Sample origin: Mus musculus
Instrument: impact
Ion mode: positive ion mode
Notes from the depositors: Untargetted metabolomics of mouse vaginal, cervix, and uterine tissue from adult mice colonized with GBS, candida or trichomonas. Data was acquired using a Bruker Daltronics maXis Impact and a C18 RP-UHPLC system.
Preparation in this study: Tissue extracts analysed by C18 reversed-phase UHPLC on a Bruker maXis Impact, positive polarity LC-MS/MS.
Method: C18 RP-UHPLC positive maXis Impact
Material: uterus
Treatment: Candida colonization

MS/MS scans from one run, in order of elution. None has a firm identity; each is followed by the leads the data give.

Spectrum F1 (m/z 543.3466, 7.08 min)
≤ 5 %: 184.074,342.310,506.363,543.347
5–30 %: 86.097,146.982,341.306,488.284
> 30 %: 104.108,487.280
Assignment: Low-mass fragments fit 104.108 C5H14NO+, 86.097 C5H12N+. No formula scored well. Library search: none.

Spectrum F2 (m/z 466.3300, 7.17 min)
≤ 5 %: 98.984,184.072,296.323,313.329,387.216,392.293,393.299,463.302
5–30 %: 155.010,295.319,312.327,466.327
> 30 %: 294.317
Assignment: Probably LPE O-18:1, C23H48NO6P, as [M+H]+. This scan alone may not settle the call.

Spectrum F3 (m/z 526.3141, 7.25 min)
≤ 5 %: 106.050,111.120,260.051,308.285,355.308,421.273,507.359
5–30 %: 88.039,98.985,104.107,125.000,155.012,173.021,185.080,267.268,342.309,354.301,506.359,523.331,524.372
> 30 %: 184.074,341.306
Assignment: Tentatively the lipid LPS 18:0 (C24H48NO9P, [M+H]+).

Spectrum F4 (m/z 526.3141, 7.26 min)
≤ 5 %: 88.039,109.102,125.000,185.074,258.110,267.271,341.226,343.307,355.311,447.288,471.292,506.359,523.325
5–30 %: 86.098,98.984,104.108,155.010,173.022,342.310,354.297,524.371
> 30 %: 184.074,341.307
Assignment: Tentatively the lipid LPS 18:0 (C24H48NO9P, [M+H]+).

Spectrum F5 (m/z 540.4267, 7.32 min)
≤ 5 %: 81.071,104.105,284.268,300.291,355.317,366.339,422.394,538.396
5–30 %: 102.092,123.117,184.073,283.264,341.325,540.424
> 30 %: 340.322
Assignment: Likely formula C31H57NO6 ([M+H]+, ion C31H58NO6+). Likely class: Fatty Acyls. This scan alone may not settle the call.
Ranked candidates for C31H57NO6 [M+H]+: CCCCCCCCCCCCCCCC(=O)OCCN1C(C)(C)CC(OC(=O)CCC(=O)O)CC1(C)C (in silico): 0.18 | other: 0.82

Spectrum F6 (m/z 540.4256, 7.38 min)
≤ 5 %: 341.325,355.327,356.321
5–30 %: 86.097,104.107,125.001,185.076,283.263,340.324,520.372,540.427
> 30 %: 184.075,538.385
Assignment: Low-mass fragments fit 104.107 C5H14NO+, 86.097 C5H12N+. No formula scored well. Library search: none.

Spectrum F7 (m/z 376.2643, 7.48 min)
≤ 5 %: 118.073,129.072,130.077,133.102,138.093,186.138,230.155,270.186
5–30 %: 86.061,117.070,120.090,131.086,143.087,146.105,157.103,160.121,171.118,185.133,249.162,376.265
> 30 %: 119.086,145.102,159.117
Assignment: Likely formula C26H33NO ([M+H]+, ion C26H34NO+).

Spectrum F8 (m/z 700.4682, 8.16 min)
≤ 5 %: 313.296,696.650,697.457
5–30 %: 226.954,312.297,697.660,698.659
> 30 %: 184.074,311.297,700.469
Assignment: Ion formula probably C36H72KNO7P+. This ion alone may not settle the call.

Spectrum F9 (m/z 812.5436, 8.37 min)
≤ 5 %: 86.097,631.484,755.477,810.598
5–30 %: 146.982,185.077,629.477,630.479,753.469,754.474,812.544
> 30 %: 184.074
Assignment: Neutral losses: C3H9N to 753.469. Ion formula probably C42H80NNaO10P+. Likely class: Glycerophospholipids.

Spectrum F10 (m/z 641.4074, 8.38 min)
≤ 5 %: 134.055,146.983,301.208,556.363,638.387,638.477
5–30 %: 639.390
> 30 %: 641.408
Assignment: Ion formula probably C36H58NaO8+. This scan alone may not settle the call.

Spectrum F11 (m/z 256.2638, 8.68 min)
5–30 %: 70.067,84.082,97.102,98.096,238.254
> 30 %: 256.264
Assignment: Neutral losses: H2O to 238.254. Likely formula C16H33NO ([M+H]+, ion C16H34NO+).

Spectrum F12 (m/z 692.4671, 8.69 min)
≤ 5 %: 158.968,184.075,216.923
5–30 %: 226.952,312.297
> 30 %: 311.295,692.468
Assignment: Ion formula probably C39H67NO7P+. Likely class: Glycerophospholipids. This scan alone may not settle the call.

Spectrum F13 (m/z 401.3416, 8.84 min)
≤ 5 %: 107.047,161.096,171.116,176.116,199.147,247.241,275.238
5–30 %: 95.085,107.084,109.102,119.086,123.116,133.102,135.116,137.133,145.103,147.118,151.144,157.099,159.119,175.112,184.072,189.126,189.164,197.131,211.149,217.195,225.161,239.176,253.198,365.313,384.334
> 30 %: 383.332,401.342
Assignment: Neutral losses: H2O to 383.332. Ion formula C27H45O2+; adduct and structure open.

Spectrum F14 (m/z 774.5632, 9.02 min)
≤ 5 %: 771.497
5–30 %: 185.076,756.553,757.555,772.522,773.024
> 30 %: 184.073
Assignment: Neutral losses: H2O to 756.553. Likely formula C42H80NO9P ([M+H]+, ion C42H81NO9P+). This scan alone may not settle the call.

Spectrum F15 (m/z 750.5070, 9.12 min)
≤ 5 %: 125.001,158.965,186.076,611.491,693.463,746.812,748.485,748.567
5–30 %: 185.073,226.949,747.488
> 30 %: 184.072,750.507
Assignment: Ion formula probably C42H73NO8P+. This scan alone may not settle the call.

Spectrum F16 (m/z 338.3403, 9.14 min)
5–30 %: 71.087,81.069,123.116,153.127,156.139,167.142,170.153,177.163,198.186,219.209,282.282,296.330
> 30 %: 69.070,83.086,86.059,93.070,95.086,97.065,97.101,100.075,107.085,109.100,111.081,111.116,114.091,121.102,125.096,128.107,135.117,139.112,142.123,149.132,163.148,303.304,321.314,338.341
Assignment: Neutral losses: NH3 to 321.314, H2O + NH3 to 303.304, C2H2O to 296.330. Low-mass fragments fit 135.117 C10H15+, 121.102 C9H13+, 107.085 C8H11+, 97.101 C7H13+, 95.086 C7H11+, 93.070 C7H9+, 83.086 C6H11+, 69.070 C5H9+. Ranked ion formulas (unconfirmed): C22H44NO+ 0.82. Top candidate: [M+H]+ of C22H43NO. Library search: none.
